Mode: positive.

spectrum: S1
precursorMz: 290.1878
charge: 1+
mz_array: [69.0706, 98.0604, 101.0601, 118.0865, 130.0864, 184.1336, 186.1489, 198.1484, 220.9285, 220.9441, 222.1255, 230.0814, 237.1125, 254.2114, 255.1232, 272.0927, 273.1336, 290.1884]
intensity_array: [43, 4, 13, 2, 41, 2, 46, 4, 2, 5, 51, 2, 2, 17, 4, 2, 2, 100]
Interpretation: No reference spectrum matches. No confident formula. Precursor loses HCl to 254.2114, C5H8 to 222.1255. Fragments with one fitting formula: 130.0864 C6H12NO2+, 101.0601 C5H9O2+, 98.0604 C5H8NO+. It comes off at 270 s.

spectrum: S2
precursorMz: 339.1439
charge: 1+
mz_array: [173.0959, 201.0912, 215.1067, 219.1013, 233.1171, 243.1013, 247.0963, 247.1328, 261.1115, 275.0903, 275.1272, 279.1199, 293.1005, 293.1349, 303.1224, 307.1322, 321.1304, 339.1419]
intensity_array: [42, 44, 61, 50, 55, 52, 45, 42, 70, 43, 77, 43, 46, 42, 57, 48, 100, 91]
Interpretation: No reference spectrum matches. No confident formula. It comes off at 271 s.

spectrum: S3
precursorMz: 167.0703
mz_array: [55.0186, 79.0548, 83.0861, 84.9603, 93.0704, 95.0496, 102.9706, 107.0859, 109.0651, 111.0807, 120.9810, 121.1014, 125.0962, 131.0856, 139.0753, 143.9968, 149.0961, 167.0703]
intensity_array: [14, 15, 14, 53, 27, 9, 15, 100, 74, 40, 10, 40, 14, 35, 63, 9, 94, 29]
ion: ["C3H3O+", "C6H7+ (loss of C3H4O3)", "C6H11+ (loss of C3O3)", null, "C7H9+ (loss of C2H2O3)", "C6H7O+ (loss of C3H4O2)", null, null, "C7H9O+ (loss of C2H2O2)", "C7H11O+ (loss of C2O2)", null, null, null, null, "C8H11O2+ (loss of CO)", null, null, "C9H11O3+ (precursor)"]
Interpretation: Ion C9H11O3+, likely [M+H]+ of C9H10O3; structure open. (p = 0.73). It comes off at 271 s.

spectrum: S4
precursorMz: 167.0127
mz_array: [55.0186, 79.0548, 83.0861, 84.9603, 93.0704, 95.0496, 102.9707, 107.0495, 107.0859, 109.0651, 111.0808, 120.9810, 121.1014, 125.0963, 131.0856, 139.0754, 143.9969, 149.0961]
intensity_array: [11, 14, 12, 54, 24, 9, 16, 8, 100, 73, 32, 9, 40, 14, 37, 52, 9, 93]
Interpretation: Likely inorganic or metal-containing ion. A better scan would help confirm this. (p = 0.78). It comes off at 272 s.

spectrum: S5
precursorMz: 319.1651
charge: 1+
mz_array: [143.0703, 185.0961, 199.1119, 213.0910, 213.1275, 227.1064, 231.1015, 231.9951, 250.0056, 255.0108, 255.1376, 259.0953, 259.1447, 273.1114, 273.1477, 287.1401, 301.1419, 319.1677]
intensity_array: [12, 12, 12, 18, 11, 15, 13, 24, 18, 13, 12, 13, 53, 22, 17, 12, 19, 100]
ion: ["C7H11O3+", "C13H13O+", "C14H15O+", "C14H13O2+", "C15H17O+", "C15H15O2+ (loss of C2H8N2O2)", "C14H15O3+ (loss of C3H8N2O)", null, null, null, null, null, "C15H19N2O2+ (loss of C2H4O2)", null, null, "C16H19N2O3+ (loss of CH4O)", null, "C17H23N2O4+ (precursor)"]
Interpretation: Best ion formula, uncertain: C17H23N2O4+. (p = 0.56). It comes off at 272 s.

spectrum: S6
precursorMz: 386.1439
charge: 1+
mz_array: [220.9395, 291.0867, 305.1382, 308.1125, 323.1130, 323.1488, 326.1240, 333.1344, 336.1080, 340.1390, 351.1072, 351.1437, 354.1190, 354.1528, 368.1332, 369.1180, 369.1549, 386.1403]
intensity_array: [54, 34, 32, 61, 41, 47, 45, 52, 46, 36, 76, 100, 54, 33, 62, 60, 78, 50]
ion: [null, "C15H15O6+ (loss of C2H9NO3)", null, null, "C16H19O7+ (loss of CH5NO2)", null, "C15H20NO7+ (loss of C2H4O2)", null, "C16H18NO7+ (loss of CH6O2)", "C16H22NO7+ (loss of CH2O2)", "C17H19O8+ (loss of H2O + NH3)", null, "C16H20NO8+ (loss of CH4O)", null, null, "C17H21O9+ (loss of NH3)", null, null]
Interpretation: Best ion formula, uncertain: C17H24NO9+. (p = 0.53). It comes off at 273 s.

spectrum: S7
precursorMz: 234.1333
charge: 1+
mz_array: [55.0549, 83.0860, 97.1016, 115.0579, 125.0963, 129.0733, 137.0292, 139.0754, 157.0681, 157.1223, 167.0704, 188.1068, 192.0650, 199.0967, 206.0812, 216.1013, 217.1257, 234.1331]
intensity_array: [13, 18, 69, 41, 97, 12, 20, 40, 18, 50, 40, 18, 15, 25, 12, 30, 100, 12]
ion: ["C4H7+", "C6H11+", "C7H13+", null, "C8H13O+", null, null, "C8H11O2+ (loss of C2H9NO3)", null, "C9H17O2+ (loss of CH3NO3)", "C9H11O3+ (loss of CH9NO2)", null, null, "C10H15O4+ (loss of H2O + NH3)", null, null, null, "C10H20NO5+ (precursor)"]
Interpretation: Ion C10H20NO5+, likely [M+NH4]+ of C10H16O5; structure open. A better scan would help confirm this. (p = 0.92). It comes off at 273 s.

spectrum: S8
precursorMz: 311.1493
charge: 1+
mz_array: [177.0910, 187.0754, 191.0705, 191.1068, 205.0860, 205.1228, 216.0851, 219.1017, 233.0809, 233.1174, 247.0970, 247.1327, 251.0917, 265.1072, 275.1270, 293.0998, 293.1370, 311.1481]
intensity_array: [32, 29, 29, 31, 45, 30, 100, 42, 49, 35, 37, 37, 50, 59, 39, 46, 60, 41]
ion: ["C11H13O2+", null, "C11H11O3+", "C12H15O2+", "C12H13O3+", "C13H17O2+", null, "C13H15O3+ (loss of C3H8O3)", "C13H13O4+ (loss of C3H10O2)", "C14H17O3+ (loss of C2H6O3)", "C14H15O4+ (loss of C2H8O2)", "C15H19O3+ (loss of CH2O2 + H2O)", "C13H15O5+ (loss of C3H8O)", "C14H17O5+ (loss of C2H6O)", null, null, null, "C16H23O6+ (precursor)"]
Interpretation: Ion C16H23O6+, likely [M+H]+ of C16H22O6; structure open. (p = 0.94). It comes off at 273 s.

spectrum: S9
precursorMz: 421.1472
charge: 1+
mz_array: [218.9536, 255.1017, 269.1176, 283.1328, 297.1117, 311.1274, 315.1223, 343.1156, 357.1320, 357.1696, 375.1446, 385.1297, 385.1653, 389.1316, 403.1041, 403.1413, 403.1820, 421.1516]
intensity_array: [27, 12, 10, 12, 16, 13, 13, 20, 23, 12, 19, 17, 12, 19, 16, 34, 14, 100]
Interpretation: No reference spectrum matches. No confident formula. Precursor loses CH2O2 + H2O to 357.1320. It comes off at 274 s.

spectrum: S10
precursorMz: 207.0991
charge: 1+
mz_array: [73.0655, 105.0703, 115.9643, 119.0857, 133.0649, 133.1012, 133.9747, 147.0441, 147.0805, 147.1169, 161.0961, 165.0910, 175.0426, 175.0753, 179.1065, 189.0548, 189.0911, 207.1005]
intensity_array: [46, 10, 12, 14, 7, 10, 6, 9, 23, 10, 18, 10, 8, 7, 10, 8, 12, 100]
ion: ["C4H9O+", "C8H9+", null, "C9H11+ (loss of CH5NaO3)", "C9H9O+ (loss of CH7NaO2)", "C10H13+ (loss of H3NaO3)", null, null, "C10H11O+ (loss of H5NaO2)", null, null, "C10H13O2+ (loss of H3NaO)", null, null, null, null, null, "C10H16NaO3+ (precursor)"]
Interpretation: Ion C10H16NaO3+, likely [M+Na]+ of C10H16O3; structure open. (p = 0.79). It comes off at 274 s.

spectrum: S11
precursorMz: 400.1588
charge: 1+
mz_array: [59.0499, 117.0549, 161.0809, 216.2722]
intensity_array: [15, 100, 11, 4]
ion: ["C3H7O+", "C5H9O3+", "C7H13O4+", null]
Interpretation: Best ion formula, uncertain: C18H26NO9+. (p = 0.86). It comes off at 275 s.

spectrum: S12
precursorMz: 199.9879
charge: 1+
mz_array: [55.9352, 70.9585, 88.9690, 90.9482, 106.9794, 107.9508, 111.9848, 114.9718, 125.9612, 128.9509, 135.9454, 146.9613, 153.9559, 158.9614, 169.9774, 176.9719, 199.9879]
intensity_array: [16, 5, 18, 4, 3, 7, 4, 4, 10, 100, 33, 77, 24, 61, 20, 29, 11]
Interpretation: Likely inorganic or metal-containing ion. (p = 0.80). It comes off at 276 s.

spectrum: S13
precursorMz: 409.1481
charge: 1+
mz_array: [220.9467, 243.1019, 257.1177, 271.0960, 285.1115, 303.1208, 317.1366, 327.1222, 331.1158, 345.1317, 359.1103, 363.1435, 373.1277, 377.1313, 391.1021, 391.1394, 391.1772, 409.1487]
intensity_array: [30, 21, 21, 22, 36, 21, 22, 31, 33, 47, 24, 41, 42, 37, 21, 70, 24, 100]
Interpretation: Ion C20H25O9+, likely [M+H]+ of C20H24O9; structure open. It comes off at 276 s.

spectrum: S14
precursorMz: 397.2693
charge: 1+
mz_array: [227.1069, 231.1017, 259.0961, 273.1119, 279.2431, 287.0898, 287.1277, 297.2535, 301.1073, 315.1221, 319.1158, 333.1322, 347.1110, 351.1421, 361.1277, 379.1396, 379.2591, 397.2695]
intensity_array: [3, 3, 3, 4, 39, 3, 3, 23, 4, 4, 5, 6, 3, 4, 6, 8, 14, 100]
ion: [null, null, null, null, "C17H31N2O+", null, null, "C17H33N2O2+", null, null, null, null, null, null, null, null, "C21H35N2O4+ (loss of H2O)", "C21H37N2O5+ (precursor)"]
Interpretation: Best ion formula, uncertain: C21H37N2O5+. (p = 0.60). It comes off at 276 s.
Possible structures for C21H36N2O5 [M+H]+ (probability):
  CCOC(=O)CCCCCCC1C(=O)NC(=O)N1CCC(O)C1CCCCC1: 0.29
  something else: 0.71

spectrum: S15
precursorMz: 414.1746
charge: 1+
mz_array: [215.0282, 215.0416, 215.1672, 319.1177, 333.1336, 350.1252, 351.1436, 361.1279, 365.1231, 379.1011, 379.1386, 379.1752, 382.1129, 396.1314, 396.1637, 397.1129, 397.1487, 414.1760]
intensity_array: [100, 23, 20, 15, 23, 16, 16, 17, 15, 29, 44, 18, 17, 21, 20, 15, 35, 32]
ion: [null, null, "C15H21N+•", "C17H19O6+ (loss of C2H9NO3)", "C18H21O6+ (loss of CH7NO3)", "C17H20NO7+ (loss of C2H8O2)", "C18H23O7+ (loss of CH5NO2)", "C19H21O7+ (loss of 2 H2O + NH3)", "C18H21O8+ (loss of CH7NO)", null, "C19H23O8+ (loss of H2O + NH3)", null, null, null, null, null, null, "C19H28NO9+ (precursor)"]
Interpretation: Ion formula C19H28NO9+; adduct and structure open. A better scan would help confirm this. (p = 0.94). It comes off at 277 s.

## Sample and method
Source given for the study: environmental samples
Method: laboratory 8
Material: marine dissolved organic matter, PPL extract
Extract: PPL solid-phase extraction
Title: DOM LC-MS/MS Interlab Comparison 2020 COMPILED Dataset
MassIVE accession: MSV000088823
